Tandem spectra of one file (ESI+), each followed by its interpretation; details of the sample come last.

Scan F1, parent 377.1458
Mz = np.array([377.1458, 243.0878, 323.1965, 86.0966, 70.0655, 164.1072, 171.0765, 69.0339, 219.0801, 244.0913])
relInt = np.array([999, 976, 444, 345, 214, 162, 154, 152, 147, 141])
ann = ["C17H21N4O6+ precursor", "", "", "C5H12N+", "C4H8N+", "C10H14NO+", "C7H11N2O3+", "C4H5O+", "", ""]
ID: [M+H]+ of C17H20N4O6, probably Riboflavin, Cc1cc2nc3c(=O)[nH]c(=O)nc-3n(CC(O)C(O)C(O)CO)c2cc1C. Likely class: Pteridines and derivatives. Eluted at 124 s.
Chance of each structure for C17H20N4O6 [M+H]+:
  Riboflavin, Cc1cc2nc3c(=O)[nH]c(=O)nc-3n(CC(O)C(O)C(O)CO)c2cc1C: 0.80
  Cc1cc2nc3[nH]c(=O)n(CC(O)C(O)C(O)CO)c(=O)c3nc2cc1C: 0.04
  not listed: 0.16

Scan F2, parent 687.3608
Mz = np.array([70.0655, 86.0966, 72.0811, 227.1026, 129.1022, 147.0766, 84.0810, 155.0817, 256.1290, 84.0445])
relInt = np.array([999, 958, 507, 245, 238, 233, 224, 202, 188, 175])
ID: Fragments with one fitting formula: 155.0817 C7H11N2O2+, 147.0766 C5H11N2O3+, 86.0966 C5H12N+, 84.0810 C5H10N+, 84.0445 C4H6NO+, 72.0811 C4H10N+, 70.0655 C4H8N+. Often a marker: 86.0966 (leucine or isoleucine immonium), 84.0810 (lysine or pipecolate immonium), 84.0445 (glutamate or glutamine fragment); isomers are possible. Eluted at 125 s.

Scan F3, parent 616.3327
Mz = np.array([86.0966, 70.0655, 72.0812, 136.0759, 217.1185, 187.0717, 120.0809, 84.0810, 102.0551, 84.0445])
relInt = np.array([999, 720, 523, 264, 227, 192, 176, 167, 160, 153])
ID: Fragments with one fitting formula: 136.0759 C8H10NO+, 102.0551 C4H8NO2+, 86.0966 C5H12N+, 84.0810 C5H10N+, 84.0445 C4H6NO+, 72.0812 C4H10N+, 70.0655 C4H8N+. Often a marker: 136.0759 (tyrosine immonium), 86.0966 (leucine or isoleucine immonium), 84.0810 (lysine or pipecolate immonium); isomers are possible. Eluted at 125 s.

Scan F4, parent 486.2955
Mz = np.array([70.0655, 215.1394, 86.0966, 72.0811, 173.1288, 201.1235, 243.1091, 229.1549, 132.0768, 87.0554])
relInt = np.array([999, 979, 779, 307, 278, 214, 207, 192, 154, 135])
ann = ["C4H8N+", "C10H19N2O3+", "C5H12N+", "C4H10N+", "C8H17N2O2+", "C9H17N2O3+", "C9H15N4O4+", "C11H21N2O3+", "C4H10N3O2+", "C3H7N2O+"]
ID: Ion C22H40N5O7+, likely [M+H]+ of C22H39N5O7; structure open. Eluted at 128 s.

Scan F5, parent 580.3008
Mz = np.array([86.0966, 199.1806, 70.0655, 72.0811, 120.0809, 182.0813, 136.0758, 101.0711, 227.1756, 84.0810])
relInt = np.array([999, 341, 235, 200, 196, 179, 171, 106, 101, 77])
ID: Fragments with one fitting formula: 136.0758 C8H10NO+, 101.0711 C4H9N2O+, 86.0966 C5H12N+, 84.0810 C5H10N+, 72.0811 C4H10N+, 70.0655 C4H8N+. Often a marker: 136.0758 (tyrosine immonium), 86.0966 (leucine or isoleucine immonium), 70.0655 (proline immonium); isomers are possible. Eluted at 131 s.

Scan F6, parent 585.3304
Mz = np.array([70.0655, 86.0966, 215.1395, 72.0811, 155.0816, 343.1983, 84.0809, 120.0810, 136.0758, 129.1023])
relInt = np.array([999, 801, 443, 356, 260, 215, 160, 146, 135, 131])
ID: Fragments with one fitting formula: 155.0816 C7H11N2O2+, 136.0758 C8H10NO+, 86.0966 C5H12N+, 84.0809 C5H10N+, 72.0811 C4H10N+, 70.0655 C4H8N+. Often a marker: 86.0966 (leucine or isoleucine immonium), 84.0809 (lysine or pipecolate immonium), 70.0655 (proline immonium); isomers are possible. Eluted at 132 s.

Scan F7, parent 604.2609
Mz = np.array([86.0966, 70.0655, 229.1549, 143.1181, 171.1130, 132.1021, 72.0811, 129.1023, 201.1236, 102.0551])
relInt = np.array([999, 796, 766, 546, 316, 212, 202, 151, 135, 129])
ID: Fragments with one fitting formula: 143.1181 C7H15N2O+, 132.1021 C6H14NO2+, 102.0551 C4H8NO2+, 86.0966 C5H12N+, 72.0811 C4H10N+, 70.0655 C4H8N+. Often a marker: 86.0966 (leucine or isoleucine immonium), 70.0655 (proline immonium); isomers are possible. Ranked ion formulas (unconfirmed): C28H38N5O10+, score 0.09. Eluted at 132 s.

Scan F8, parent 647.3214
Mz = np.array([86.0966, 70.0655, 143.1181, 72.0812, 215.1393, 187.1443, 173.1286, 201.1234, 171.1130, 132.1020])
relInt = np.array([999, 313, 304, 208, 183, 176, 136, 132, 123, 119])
ann = ["C5H12N+", "C4H8N+", "C7H15N2O+", "C4H10N+", "C10H19N2O3+", "C9H19N2O2+", "C8H17N2O2+", "C9H17N2O3+", "C8H15N2O2+", "C6H14NO2+"]
ID: Tentative composition C27H47N6O12+. A better scan would help confirm this. Eluted at 133 s.

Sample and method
Organism or sample type: Mus musculus
Mass spectrometer: QExactive
Study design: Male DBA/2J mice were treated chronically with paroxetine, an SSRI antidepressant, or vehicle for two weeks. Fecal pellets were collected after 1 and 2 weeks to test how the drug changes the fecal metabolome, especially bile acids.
Material: feces
Strain: DBA/2J
Time: 1 week
Title: Mouse Paroxetine administration
